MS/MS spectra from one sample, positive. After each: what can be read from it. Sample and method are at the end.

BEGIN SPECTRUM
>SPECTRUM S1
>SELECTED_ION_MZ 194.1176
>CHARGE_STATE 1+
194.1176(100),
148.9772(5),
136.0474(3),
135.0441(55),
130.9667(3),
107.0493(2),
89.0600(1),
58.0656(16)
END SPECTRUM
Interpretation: [M]+ of C11H16NO2; best candidate, uncertain: (4-carboxyphenyl)methyl-trimethylazanium, C[N+](C)(C)Cc1ccc(C(=O)O)cc1. Estimated probability 0.57. tR 942 s.
Candidates for C11H16NO2 [M]+, with the chance of each: (4-carboxyphenyl)methyl-trimethylazanium, C[N+](C)(C)Cc1ccc(C(=O)O)cc1, p=0.57; (3-carboxyphenyl)methyl-trimethylazanium, C[N+](C)(C)Cc1cccc(C(=O)O)c1, p=0.06; none of these, p=0.37
Peak assignments: 194.1176 = precursor; 135.0441 = C8H7O2+; 107.0493 = C7H7O+; 58.0656 = C3H8N+

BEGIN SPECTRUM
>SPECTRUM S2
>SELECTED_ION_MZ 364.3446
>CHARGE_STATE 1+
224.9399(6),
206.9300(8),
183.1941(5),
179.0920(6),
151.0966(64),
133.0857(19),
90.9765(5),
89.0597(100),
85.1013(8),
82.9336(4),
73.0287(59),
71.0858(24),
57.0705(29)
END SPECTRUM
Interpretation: [M+NH4]+ of C20H42O4; probably 2-[2-(2-tetradecoxyethoxy)ethoxy]ethanol, CCCCCCCCCCCCCCOCCOCCOCCO or a near isomer. Estimated probability 0.70. tR 948 s.
Candidates for C20H42O4 [M+NH4]+, with the chance of each: 2-[2-(2-tetradecoxyethoxy)ethoxy]ethanol, CCCCCCCCCCCCCCOCCOCCOCCO, p=0.70; none of these, p=0.30
Peak assignments: 151.0966 = C6H15O4+; 85.1013 = C6H13+; 73.0287 = C3H5O2+; 71.0858 = C5H11+; 57.0705 = C4H9+

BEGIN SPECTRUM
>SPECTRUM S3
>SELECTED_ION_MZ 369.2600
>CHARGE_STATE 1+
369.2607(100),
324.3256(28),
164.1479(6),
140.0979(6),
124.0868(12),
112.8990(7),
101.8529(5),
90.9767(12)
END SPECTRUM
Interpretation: The ion is C19H38NaO5+. This ion alone may not settle the call. tR 942 s.

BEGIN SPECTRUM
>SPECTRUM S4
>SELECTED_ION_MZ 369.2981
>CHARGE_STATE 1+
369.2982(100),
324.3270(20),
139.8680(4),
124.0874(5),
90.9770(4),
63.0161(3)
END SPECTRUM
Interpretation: The ion is C20H42NaO4+. This ion alone may not settle the call. tR 948 s.

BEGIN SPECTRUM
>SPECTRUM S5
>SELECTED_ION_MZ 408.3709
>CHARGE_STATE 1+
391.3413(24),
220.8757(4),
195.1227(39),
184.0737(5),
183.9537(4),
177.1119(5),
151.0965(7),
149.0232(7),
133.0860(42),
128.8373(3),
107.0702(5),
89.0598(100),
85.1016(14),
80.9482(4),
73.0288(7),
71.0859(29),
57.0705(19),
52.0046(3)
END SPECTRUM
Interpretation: Tentatively 2-[2-[2-(2-tetradecoxyethoxy)ethoxy]ethoxy]ethanol, CCCCCCCCCCCCCCOCCOCCOCCOCCO or a related isomer (C22H46O5, [M+NH4]+). Estimated probability 0.69. tR 947 s.
Candidates for C22H46O5 [M+NH4]+, with the chance of each: 2-[2-[2-(2-tetradecoxyethoxy)ethoxy]ethoxy]ethanol, CCCCCCCCCCCCCCOCCOCCOCCOCCO, p=0.69; none of these, p=0.31
Peak assignments: 391.3413 = C22H47O5+; 195.1227 = C8H19O5+; 151.0965 = C6H15O4+; 107.0702 = C4H11O3+; 85.1016 = C6H13+; 73.0288 = C3H5O2+; 71.0859 = C5H11+; 57.0705 = C4H9+

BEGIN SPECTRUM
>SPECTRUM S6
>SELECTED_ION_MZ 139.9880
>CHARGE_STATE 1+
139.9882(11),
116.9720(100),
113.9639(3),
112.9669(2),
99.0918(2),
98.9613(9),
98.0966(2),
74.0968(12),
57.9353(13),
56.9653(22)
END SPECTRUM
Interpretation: Likely inorganic or metal-containing ion. Estimated probability 0.80. tR 947 s.

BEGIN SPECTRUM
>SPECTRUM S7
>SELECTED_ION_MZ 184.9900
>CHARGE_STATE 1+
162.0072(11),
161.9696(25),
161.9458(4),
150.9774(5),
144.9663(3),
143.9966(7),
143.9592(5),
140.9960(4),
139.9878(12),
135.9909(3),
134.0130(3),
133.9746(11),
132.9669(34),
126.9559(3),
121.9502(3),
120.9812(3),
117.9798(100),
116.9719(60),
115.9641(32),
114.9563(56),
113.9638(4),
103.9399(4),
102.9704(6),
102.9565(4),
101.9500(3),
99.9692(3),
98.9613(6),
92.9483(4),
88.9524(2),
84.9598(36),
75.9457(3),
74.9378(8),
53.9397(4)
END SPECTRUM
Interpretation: Likely inorganic or metal-containing ion. Estimated probability 0.80. tR 946 s.

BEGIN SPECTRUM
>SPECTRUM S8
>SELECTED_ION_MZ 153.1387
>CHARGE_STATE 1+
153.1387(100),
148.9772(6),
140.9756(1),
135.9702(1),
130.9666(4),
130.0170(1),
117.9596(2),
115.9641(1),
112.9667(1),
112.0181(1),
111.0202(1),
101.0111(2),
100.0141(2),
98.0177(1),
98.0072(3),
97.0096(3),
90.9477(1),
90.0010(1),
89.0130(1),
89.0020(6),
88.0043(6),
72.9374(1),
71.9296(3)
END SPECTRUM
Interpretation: Tentative composition C9H17N2+. This ion alone may not settle the call. tR 946 s.

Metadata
MS platform: Q-Exactive plus
Study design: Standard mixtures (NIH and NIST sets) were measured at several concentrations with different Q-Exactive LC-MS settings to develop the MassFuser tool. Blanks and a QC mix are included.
Sample: method: MS1 resolution 17K, TOP8; dose: concentration level 4; run type: standard; material: NIH standard mixture
Project: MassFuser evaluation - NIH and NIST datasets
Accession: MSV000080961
